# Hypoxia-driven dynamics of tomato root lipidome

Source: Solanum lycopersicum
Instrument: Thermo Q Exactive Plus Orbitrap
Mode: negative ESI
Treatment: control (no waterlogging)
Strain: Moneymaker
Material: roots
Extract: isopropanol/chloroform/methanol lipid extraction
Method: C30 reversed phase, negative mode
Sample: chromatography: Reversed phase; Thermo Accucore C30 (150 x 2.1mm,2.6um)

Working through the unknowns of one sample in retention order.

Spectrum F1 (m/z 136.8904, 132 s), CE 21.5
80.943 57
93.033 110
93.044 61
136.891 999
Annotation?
Reads as inorganic or metal-containing ion. This scan alone may not settle the call.

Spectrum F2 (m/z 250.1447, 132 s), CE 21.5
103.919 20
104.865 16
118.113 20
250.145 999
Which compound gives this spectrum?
Reads as inorganic or metal-containing ion. This scan alone may not settle the call.

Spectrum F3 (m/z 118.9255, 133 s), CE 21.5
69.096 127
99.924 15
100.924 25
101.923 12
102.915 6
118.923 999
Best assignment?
Reads as inorganic or metal-containing ion. This scan alone may not settle the call.
